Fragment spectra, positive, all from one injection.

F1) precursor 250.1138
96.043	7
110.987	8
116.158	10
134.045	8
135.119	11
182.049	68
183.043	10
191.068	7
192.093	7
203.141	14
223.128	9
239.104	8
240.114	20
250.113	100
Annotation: Best ion formula, uncertain: C11H16N5S+. This scan alone may not settle the call. Observed at 271 s.

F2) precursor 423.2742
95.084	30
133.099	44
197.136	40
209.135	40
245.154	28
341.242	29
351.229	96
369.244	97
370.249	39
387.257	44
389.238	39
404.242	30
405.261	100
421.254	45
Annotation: Ion formula C24H39O6+; adduct and structure open. This scan alone may not settle the call. Observed at 271 s.

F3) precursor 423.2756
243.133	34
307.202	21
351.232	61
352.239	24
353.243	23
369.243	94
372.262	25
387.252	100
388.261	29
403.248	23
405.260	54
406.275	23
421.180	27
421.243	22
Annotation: Losses from the precursor: 2 H2O to 387.252, 3 H2O to 369.243. Formula: undetermined. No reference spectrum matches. Observed at 272 s.

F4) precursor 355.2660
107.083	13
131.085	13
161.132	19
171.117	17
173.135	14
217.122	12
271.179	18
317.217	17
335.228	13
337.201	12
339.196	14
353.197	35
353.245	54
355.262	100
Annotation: Ion formula C24H35O2+; adduct and structure open. This scan alone may not settle the call. Observed at 273 s.

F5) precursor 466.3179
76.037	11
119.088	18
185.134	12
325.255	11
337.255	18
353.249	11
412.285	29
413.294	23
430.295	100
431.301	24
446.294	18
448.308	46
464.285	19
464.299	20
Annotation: Ion C26H44NO6+, likely [M+H]+ of C26H43NO6; structure open. Likely class: Steroids and steroid derivatives. Observed at 274 s.
Chance of each structure for C26H43NO6 [M+H]+: glycohyocholic acid, CC(CCC(=O)NCC(=O)O)C1CCC2C3C(O)C(O)C4CC(O)CCC4(C)C3CCC12C (0.07); CC(CCC(=O)NCC(=O)O)C1CCC2C3(O)CCC4CC(O)CCC4(C)C3CC(O)C12C (0.05); CC(CCC(=O)NCC(=O)O)C1CCC2C3CC(O)C4(O)CC(O)CCC4(C)C3CCC12C (0.03); not listed (0.85)
Annotated peaks: 448.308: C26H42NO5+; 431.301: C26H41NO4+•; 430.295: C26H40NO4+; 413.294: C26H39NO3+•; 412.285: C26H38NO3+; 353.249: C24H33O2+; 337.255: C24H33O+; 325.255: C23H33O+

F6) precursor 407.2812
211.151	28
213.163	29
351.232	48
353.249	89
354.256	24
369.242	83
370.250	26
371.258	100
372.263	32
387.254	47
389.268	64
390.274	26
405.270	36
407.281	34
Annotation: Ion C24H39O5+, likely [M+H]+ of C24H38O5; structure open. Observed at 277 s.
Annotated peaks: 407.281: C24H39O5+ (precursor); 389.268: C24H37O4+; 371.258: C24H35O3+; 370.250: C24H34O3+•; 354.256: C24H34O2+•; 353.249: C24H33O2+; 213.163: C16H21+

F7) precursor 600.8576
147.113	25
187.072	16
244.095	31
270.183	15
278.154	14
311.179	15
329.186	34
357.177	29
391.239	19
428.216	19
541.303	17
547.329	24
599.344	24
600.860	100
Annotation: Formula: undetermined. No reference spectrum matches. Observed at 277 s.

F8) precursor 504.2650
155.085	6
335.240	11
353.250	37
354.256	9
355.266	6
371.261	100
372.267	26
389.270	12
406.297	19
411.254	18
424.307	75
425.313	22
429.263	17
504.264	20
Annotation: Best ion formula, uncertain: C24H42NO8S+. This scan alone may not settle the call. Observed at 278 s.
Annotated peaks: 504.264: C24H42NO8S+ (precursor); 424.307: C24H42NO5+; 411.254: C23H39O4S+; 406.297: C24H40NO4+; 389.270: C21H41O4S+; 371.261: C21H39O3S+; 355.266: C21H39O2S+; 353.250: C21H37O2S+; 335.240: C21H35OS+; 155.085: C12H11+

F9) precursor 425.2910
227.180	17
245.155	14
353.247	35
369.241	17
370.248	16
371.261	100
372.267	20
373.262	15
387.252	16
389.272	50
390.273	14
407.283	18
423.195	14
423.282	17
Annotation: Ion C24H41O6+, likely [M+H]+ of C24H40O6; structure open. Observed at 278 s.

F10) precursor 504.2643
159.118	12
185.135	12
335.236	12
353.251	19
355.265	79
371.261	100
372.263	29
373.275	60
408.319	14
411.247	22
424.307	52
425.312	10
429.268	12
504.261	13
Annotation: Best ion formula, uncertain: C24H42NO8S+. This scan alone may not settle the call. Observed at 279 s.
Annotated peaks: 429.268: C23H41O5S+; 424.307: C24H42NO5+; 373.275: C21H41O3S+; 371.261: C21H39O3S+; 355.265: C21H39O2S+; 185.135: C11H21S+; 159.118: C12H15+

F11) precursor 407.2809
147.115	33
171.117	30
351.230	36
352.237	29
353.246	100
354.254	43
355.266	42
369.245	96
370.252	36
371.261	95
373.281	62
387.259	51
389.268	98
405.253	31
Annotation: Losses from the precursor: H2O to 389.268, 3 H2O to 353.246. Tentative formulas, best first: C24H39O5+, score 0.91. Under C24H39O5+: assigned ions: 389.268 C24H37O4+, 353.246 C24H33O2+, 171.117 C13H15+. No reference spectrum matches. Observed at 279 s.

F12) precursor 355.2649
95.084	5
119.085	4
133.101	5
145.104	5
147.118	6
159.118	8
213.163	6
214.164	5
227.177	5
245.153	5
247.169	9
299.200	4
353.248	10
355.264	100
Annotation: Ion formula C24H35O2+; adduct and structure open. Possibly formed in the source. Observed at 280 s.

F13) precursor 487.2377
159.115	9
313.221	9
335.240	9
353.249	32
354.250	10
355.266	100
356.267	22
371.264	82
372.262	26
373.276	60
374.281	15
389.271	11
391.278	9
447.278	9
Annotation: Best ion formula, uncertain: C24H39O8S+. Observed at 281 s.
Chance of each structure for C24H38O8S [M+H]+: CC(CCC(=O)O)C1CCC2C3C(OS(=O)(=O)O)CC4CC(=O)CCC4(C)C3CC(O)C12C (0.25); not listed (0.75)
Annotated peaks: 389.271: C24H37O4+; 371.264: C21H39O3S+; 355.266: C21H39O2S+; 353.249: C21H37O2S+; 313.221: C18H33O2S+

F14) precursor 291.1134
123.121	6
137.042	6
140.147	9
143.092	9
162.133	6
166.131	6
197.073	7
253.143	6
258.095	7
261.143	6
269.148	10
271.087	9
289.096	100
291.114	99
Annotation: Best ion formula, uncertain: C18H15N2O2+. This scan alone may not settle the call. Observed at 286 s.

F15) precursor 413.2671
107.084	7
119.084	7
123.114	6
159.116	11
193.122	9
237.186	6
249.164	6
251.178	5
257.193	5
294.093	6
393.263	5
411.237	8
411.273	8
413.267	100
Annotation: Best ion formula, uncertain: C24H38NaO4+. Observed at 287 s.

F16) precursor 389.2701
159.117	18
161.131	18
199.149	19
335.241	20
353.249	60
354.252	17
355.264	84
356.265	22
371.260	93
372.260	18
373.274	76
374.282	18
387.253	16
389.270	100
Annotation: Ion formula C24H37O4+; adduct and structure open. Possibly formed in the source. Observed at 291 s.

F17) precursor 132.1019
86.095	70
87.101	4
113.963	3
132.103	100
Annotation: Ion formula C6H14NO2+; adduct and structure open. Observed at 291 s.

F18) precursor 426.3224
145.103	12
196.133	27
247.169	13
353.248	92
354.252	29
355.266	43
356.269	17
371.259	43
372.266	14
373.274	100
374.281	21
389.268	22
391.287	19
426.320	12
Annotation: Ion formula C24H44NO5+; adduct and structure open. Observed at 294 s.

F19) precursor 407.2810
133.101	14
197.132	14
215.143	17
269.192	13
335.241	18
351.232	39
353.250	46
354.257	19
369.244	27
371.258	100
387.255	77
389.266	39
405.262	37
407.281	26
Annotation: Ion C24H39O5+, likely [M+H]+ of C24H38O5; structure open. Observed at 295 s.
Annotated peaks: 407.281: C24H39O5+ (precursor); 389.266: C24H37O4+; 371.258: C24H35O3+; 354.257: C24H34O2+•; 353.250: C24H33O2+; 215.143: C15H19O+; 197.132: C15H17+; 133.101: C10H13+

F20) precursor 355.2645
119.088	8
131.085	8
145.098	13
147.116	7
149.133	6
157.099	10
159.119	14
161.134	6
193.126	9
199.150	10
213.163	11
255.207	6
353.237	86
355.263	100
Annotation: Best ion formula, uncertain: C24H35O2+. Possibly formed in the source. Observed at 296 s.

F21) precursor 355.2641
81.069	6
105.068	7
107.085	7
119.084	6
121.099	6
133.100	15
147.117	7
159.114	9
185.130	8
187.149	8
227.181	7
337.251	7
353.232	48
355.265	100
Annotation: Ion formula C24H35O2+; adduct and structure open. Possibly formed in the source. Observed at 297 s.

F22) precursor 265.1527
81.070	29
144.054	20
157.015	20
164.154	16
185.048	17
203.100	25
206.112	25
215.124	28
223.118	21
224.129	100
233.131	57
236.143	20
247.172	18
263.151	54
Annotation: Small ions: 81.070 C6H9+. Formula: undetermined. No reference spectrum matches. Observed at 297 s.

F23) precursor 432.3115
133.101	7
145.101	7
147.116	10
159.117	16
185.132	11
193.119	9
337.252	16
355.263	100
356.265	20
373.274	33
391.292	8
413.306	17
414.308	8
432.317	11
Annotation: Ion C26H42NO4+, likely [M+NH4]+ of C26H38O4; structure open. Observed at 298 s.
Chance of each structure for C26H38O4 [M+NH4]+: CC(=O)OC1CCC2(C)C(=CCC3C2CCC2(C)C3CCC2C2(C)CCC(=O)O2)C1 (0.09); CCOC(=CC=O)C1CCC2C3CC=C4CC(OC(C)=O)CCC4(C)C3CCC12C (0.05); CC(=O)OC1CCC2(C)C(=CCC3C2CCC2(C)C(C(C)C=CC(=O)O)CCC32)C1 (in silico) (0.03); not listed (0.83)
Annotated peaks: 373.274: C24H37O3+; 355.263: C24H35O2+; 337.252: C24H33O+; 185.132: C14H17+; 159.117: C12H15+; 147.116: C11H15+; 145.101: C11H13+; 133.101: C10H13+

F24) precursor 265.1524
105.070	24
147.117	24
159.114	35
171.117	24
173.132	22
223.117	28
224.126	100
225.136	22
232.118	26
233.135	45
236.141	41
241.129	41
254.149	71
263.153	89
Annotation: Formula: undetermined. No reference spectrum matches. Observed at 299 s.

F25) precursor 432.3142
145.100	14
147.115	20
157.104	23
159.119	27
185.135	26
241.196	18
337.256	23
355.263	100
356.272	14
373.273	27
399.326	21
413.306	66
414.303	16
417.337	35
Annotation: Best ion formula, uncertain: C26H42NO4+. Observed at 299 s.

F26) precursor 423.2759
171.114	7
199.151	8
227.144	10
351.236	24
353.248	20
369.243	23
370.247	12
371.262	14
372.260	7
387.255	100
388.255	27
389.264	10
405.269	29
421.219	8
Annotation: Ion formula C24H39O6+; adduct and structure open. This scan alone may not settle the call. Observed at 299 s.

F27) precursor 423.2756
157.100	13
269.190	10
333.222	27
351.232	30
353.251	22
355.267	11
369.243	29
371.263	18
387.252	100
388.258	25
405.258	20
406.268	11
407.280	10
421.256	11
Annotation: Ion C24H39O6+, likely [M+H]+ of C24H38O6; structure open. Likely class: Steroids and steroid derivatives. Observed at 301 s.
Chance of each structure for C24H38O6 [M+H]+: CC(CCC(=O)O)C1CCC2C3C(O)CC4CC(O)CCC4(C)C3C(=O)C(O)C12C (0.14); CC(CCC(=O)O)C1CCC2C3C(O)C(=O)C4CC(O)CCC4(C)C3CC(O)C12C (0.10); not listed (0.76)
Annotated peaks: 387.252: C24H35O4+; 369.243: C24H33O3+; 351.232: C24H31O2+; 333.222: C24H29O+; 157.100: C12H13+

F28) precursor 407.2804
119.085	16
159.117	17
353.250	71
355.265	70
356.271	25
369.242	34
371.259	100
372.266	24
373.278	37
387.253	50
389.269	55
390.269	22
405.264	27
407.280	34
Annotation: Ion C24H39O5+, likely [M+H]+ of C24H38O5; structure open. Observed at 302 s.

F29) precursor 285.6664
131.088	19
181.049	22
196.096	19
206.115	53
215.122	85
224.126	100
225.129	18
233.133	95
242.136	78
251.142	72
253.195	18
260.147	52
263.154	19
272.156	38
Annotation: Formula: undetermined. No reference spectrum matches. Observed at 303 s.

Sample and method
Source: Mus musculus
Instrument: maXis
Study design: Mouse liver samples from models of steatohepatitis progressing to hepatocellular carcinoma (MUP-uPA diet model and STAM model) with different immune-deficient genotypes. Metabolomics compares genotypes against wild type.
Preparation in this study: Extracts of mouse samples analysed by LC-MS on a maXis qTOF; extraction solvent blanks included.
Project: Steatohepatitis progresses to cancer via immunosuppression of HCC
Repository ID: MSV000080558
